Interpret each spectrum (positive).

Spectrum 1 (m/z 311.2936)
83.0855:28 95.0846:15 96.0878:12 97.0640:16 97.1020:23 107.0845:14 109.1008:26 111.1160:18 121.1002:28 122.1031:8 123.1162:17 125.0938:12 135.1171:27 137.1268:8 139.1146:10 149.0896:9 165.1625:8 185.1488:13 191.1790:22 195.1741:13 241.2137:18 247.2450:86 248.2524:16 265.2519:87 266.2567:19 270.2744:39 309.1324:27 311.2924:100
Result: Likely formula C20H38O2 ([M+H]+, ion C20H39O2+). Observed at 606 s.

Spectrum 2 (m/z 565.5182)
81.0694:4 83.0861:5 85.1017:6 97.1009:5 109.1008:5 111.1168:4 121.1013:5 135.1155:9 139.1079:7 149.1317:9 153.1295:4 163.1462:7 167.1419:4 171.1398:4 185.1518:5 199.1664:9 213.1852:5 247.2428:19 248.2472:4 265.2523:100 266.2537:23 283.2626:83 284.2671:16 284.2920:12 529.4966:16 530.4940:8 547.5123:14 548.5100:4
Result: Composition C36H69O4+; not identified further. A better scan would help confirm this. Estimated probability 0.98. Observed at 613 s.
Peak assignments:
  81.0694 C6H9+
  83.0861 C6H11+
  85.1017 C6H13+
  97.1009 C7H13+
  109.1008 C8H13+
  111.1168 C8H15+
  121.1013 C9H13+
  135.1155 C10H15+
  149.1317 C11H17+
  167.1419 C11H19O+
  213.1852 C13H25O2+
  265.2523 C18H33O+
  283.2626 C18H35O2+
  529.4966 C36H65O2+ (loss of 2 H2O)

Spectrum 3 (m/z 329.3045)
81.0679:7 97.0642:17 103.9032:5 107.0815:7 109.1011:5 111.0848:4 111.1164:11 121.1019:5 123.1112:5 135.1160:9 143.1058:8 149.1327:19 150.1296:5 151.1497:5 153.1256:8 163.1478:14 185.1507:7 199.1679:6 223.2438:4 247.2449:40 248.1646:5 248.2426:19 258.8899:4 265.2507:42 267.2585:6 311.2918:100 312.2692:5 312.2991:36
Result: Composition C20H41O3+; not identified further. A better scan would help confirm this. Observed at 606 s.

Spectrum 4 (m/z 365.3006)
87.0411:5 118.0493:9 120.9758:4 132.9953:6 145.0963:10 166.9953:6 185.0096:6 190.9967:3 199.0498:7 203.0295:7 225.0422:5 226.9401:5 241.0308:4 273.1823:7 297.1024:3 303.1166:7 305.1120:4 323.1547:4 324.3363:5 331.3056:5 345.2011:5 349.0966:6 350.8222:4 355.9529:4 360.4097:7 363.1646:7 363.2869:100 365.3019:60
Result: Tentative composition C21H42NaO3+. A better scan would help confirm this. Observed at 607 s.

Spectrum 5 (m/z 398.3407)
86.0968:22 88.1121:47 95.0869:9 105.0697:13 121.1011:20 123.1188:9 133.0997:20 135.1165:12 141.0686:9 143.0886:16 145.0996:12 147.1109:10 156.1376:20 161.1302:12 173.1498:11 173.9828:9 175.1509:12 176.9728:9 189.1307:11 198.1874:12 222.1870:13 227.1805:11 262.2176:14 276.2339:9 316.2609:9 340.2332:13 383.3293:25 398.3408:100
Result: Tentative composition C27H44NO+. Observed at 623 s.

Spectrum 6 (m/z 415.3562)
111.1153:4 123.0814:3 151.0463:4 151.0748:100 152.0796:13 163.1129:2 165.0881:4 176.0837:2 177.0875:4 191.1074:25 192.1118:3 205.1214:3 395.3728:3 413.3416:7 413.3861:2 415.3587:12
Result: Composition C28H47O2+; not identified further. A better scan would help confirm this. Estimated probability 0.91. Observed at 626 s.
Structure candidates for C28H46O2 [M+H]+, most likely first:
  CC(=CCCC1(C)CCc2cc(O)c(C)c(C)c2O1)CCCC(C)CCCC(C)C, p=12%
  CC(C)=CCCC(C)CCCC(C)CCCC1(C)CCc2cc(O)c(C)c(C)c2O1, p=10%
  CC(=CCCC(C)CCCC1(C)CCc2cc(O)c(C)c(C)c2O1)CCCC(C)C, p=9%
  CC(=CCCC(C)CCCC1(C)CCc2c(C)c(O)cc(C)c2O1)CCCC(C)C, p=5%
  CC(C)=CCCC(C)CCCC(C)CCCC1(C)CCc2c(C)c(O)cc(C)c2O1, p=4%
  not listed, p=60%
Peak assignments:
  151.0748 C9H11O2+
  415.3587 C28H47O2+ precursor

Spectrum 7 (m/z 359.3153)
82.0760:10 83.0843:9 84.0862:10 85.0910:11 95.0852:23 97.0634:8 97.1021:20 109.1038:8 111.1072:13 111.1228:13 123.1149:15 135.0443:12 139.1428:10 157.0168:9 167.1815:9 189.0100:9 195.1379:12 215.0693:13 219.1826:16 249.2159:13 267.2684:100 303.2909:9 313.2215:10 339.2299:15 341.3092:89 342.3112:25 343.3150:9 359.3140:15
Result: Likely the lipid MG 18:0 (C21H42O4, [M+H]+). Observed at 622 s.

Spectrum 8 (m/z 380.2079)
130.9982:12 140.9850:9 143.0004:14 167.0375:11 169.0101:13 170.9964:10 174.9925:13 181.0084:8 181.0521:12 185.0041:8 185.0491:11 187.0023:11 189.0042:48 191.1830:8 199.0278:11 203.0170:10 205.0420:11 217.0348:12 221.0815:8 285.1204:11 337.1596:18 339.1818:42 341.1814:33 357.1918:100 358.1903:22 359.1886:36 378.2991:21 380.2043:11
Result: Likely metal adduct ion. Estimated probability 0.67. Observed at 617 s.

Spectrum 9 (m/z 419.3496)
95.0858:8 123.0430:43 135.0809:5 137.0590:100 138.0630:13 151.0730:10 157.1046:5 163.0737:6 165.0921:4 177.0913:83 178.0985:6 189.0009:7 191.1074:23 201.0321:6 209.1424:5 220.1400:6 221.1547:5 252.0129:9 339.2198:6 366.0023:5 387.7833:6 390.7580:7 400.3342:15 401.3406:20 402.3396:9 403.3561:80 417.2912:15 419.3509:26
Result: Tentative composition C27H47O3+. Estimated probability 0.58. Observed at 611 s.
Structure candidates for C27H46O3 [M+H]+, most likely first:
  1-(3,5-dihydroxyphenyl)henicosan-2-one, CCCCCCCCCCCCCCCCCCCC(=O)Cc1cc(O)cc(O)c1, p=9%
  Cc1cc(O)cc2c1OC(C)(CCCC(C)CCCC(C)CCCC(C)CO)CC2, p=5%
  1-(3,4-dihydroxyphenyl)henicosan-4-one, CCCCCCCCCCCCCCCCCC(=O)CCCc1ccc(O)c(O)c1, p=4%
  not listed, p=82%
Peak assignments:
  95.0858 C7H11+
  123.0430 C7H7O2+
  135.0809 C9H11O+
  137.0590 C8H9O2+
  177.0913 C11H13O2+
  401.3406 C27H45O2+ (loss of H2O)
  419.3509 C27H47O3+ precursor

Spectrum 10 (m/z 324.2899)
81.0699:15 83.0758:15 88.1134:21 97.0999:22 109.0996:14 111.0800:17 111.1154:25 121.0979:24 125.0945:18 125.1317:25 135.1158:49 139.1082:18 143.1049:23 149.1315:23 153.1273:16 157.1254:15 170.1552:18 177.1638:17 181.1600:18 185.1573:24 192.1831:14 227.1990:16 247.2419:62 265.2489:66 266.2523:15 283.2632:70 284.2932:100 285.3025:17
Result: Tentative composition C20H38NO2+. A better scan would help confirm this. Observed at 616 s.

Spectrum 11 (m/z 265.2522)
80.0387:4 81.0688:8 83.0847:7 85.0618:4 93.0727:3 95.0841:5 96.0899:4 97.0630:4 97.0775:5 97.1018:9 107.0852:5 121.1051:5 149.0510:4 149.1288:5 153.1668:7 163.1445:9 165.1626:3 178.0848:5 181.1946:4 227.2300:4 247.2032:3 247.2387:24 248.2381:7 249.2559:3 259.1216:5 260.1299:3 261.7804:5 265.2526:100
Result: Composition C18H33O+; not identified further. Observed at 614 s.

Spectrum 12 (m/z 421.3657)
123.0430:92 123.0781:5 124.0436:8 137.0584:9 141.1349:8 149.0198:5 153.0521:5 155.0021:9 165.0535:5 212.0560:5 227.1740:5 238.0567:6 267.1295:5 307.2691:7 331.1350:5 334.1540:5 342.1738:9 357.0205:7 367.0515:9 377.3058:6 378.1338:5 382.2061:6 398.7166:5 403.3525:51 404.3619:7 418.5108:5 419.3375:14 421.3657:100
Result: Composition C27H49O3+; not identified further. A better scan would help confirm this. Estimated probability 0.95. Observed at 620 s.
Structure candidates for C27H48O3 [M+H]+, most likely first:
  Cholestane-3,5,6-triol, CC(C)CCCC(C)C1CCC2C3CC(O)C4(O)CC(O)CCC4(C)C3CCC12C, p=38%
  [3,4-bis[(3S)-3,7-dimethyloctoxy]phenyl]methanol, CC(C)CCCC(C)CCOc1ccc(CO)cc1OCCC(C)CCCC(C)C, p=3%
  not listed, p=59%
Peak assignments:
  123.0430 C7H7O2+
  137.0584 C8H9O2+
  421.3657 C27H49O3+ precursor

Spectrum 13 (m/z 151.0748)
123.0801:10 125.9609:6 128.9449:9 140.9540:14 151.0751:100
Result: Tentative composition C9H11O2+. Observed at 626 s.

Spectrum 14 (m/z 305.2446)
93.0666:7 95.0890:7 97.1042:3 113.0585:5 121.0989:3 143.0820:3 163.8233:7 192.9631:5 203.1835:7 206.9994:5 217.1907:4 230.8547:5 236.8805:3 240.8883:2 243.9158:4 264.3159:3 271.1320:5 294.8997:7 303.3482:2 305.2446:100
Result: Composition C18H34NaO2+; not identified further. Another ion of the same compound would help confirm this. Observed at 615 s.

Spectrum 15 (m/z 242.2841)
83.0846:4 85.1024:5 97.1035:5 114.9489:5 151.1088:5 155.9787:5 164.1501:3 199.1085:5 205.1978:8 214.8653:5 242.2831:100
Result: Tentative composition C16H36N+. Observed at 619 s.

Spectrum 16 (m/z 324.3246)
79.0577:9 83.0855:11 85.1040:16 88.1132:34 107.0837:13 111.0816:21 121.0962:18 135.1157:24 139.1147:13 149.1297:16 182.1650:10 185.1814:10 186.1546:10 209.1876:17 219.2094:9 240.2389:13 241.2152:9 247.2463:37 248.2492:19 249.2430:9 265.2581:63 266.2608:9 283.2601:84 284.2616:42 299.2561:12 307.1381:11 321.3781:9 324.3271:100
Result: Low-mass fragments fit 121.0962 C4H13N2O2+, 83.0855 C6H11+. No formula scored well. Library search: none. Observed at 620 s.

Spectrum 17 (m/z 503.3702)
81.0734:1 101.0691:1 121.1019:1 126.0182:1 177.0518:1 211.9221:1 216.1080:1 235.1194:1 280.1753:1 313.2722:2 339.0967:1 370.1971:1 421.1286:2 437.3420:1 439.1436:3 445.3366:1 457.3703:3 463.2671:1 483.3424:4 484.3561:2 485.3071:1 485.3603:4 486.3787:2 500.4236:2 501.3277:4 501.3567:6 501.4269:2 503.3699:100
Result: Precursor loses H2O to 485.3603. Low-mass fragments fit 126.0182 C5H4NO3+. No formula scored well. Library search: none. Observed at 622 s.

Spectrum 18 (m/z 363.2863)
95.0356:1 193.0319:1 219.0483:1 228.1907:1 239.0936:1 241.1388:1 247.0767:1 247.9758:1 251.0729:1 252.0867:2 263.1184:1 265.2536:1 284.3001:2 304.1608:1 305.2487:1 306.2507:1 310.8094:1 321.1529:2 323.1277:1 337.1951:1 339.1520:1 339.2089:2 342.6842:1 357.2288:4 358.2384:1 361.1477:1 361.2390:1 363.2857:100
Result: Tentative composition C21H40NaO3+. Another ion of the same compound would help confirm this. Observed at 614 s.

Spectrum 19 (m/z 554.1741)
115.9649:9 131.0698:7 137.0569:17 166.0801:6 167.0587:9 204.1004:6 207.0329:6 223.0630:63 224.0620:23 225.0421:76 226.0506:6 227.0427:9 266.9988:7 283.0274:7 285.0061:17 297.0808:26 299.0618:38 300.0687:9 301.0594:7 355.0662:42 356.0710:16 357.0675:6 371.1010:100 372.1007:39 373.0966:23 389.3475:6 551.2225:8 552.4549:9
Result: Likely siloxane background ion. Estimated probability 0.95. Observed at 612 s.

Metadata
Organism or sample type: Mus musculus
Mass spectrometer: Bruker impact HD (Q-TOF)
Material: feces
Time: embryonic day 17.5
Dataset: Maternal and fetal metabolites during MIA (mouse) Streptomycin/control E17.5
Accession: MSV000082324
